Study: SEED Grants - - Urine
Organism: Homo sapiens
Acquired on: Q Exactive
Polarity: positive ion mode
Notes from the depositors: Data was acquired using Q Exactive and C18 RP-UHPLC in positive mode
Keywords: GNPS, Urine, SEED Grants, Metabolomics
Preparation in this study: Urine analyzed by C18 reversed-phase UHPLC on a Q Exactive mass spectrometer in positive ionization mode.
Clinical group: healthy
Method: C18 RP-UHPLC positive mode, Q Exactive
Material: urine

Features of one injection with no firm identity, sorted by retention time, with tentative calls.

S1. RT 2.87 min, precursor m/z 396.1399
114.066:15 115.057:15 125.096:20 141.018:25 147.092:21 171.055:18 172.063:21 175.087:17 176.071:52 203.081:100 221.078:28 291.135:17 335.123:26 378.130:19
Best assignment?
Tentative composition C17H22N3O8+.
Fragment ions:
114.066 C4H8N3O+
125.096 C8H13O+
141.018 C6H5O4+
147.092 C9H11N2+
171.055 C10H7N2O+
172.063 C10H8N2O+•
175.087 C10H11N2O+
176.071 C10H10NO2+
203.081 C11H11N2O2+
221.078 C10H11N3O3+•
291.135 C15H19N2O4+
335.123 C16H19N2O6+ loss of CH3NO2
378.130 C17H20N3O7+ loss of H2O

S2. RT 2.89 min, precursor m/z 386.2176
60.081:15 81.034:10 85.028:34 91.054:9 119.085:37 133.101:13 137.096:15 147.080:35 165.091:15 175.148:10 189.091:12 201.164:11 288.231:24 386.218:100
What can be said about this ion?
Ion C19H32NO7+, likely [M+H]+ of C19H31NO7; structure open.
Fragment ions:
60.081 C3H10N+
81.034 C5H5O+
85.028 C4H5O2+
91.054 C7H7+
119.085 C9H11+
133.101 C10H13+
137.096 C9H13O+
147.080 C10H11O+
165.091 C10H13O2+
175.148 C13H19+
189.091 C12H13O2+
201.164 C15H21+
386.218 precursor

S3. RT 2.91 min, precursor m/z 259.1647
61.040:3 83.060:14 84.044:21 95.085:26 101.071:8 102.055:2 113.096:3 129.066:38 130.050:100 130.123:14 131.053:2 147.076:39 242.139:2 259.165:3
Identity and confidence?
Tentatively 4-methylhexanoylglutamine, CCC(C)CCC(=O)NC(CCC(N)=O)C(=O)O or a related isomer (C12H22N2O4, [M+H]+).
Candidates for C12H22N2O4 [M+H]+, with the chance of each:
Gln-C7:0, CCCCCCC(=O)NC(CCC(N)=O)C(=O)O 0.30
4-methylhexanoylglutamine, CCC(C)CCC(=O)NC(CCC(N)=O)C(=O)O 0.14
CC(C)CCCC(=O)NC(CCC(N)=O)C(=O)O (in silico) 0.04
other 0.52
Fragment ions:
83.060 C4H7N2+
84.044 C4H6NO+
95.085 C7H11+
101.071 C4H9N2O+
129.066 C5H9N2O2+
130.050 C5H8NO3+
130.123 C7H16NO+
147.076 C5H11N2O3+
259.165 precursor

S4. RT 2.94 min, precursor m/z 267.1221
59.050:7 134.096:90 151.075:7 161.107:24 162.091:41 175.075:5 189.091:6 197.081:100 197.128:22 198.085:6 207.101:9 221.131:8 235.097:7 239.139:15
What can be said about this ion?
Ion C14H19O5+, likely [M+H]+ of C14H18O5; structure open. Much of the strong signal is not assigned to this ion.

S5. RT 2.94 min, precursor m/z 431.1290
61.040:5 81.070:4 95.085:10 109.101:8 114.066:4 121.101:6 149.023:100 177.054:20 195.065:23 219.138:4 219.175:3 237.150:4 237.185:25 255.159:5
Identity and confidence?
Small ions: 121.101 C9H13+, 109.101 C8H13+, 95.085 C7H11+.

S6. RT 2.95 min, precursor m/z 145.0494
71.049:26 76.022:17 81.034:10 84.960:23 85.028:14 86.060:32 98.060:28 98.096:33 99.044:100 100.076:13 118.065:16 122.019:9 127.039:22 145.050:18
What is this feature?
Composition C6H9O4+; not identified further.

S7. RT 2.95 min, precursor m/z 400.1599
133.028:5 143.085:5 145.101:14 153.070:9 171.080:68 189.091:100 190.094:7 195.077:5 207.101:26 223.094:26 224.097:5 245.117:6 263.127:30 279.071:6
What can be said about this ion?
Tentatively CC(CCC1OC(=O)c2ccccc21)OC1OC(C(=O)O)C(O)C(O)C1O or a related isomer (C18H22O9, [M+NH4]+).
Candidates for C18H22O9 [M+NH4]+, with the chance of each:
CC(CCC1OC(=O)c2ccccc21)OC1OC(C(=O)O)C(O)C(O)C1O 0.41
CCCCC1(OC2OC(C(=O)O)C(O)C(O)C2O)OC(=O)c2ccccc21 0.04
other 0.55
Fragment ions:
133.028 C8H5O2+
143.085 C11H11+
145.101 C11H13+
153.070 C12H9+
171.080 C12H11O+
189.091 C12H13O2+
207.101 C12H15O3+
245.117 C15H17O3+
263.127 C15H19O4+
279.071 C10H15O9+

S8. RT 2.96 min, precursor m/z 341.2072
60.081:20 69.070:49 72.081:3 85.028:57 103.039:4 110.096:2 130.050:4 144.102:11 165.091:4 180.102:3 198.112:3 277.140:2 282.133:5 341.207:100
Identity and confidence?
Tentative composition C17H29N2O5+. This scan alone may not settle the call.
Fragment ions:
60.081 C3H10N+
69.070 C5H9+
72.081 C4H10N+
85.028 C4H5O2+
103.039 C4H7O3+
130.050 C5H8NO3+
144.102 C7H14NO2+
165.091 C10H13O2+
180.102 C10H14NO2+
198.112 C10H16NO3+
282.133 C14H20NO5+ loss of C3H9N
341.207 precursor
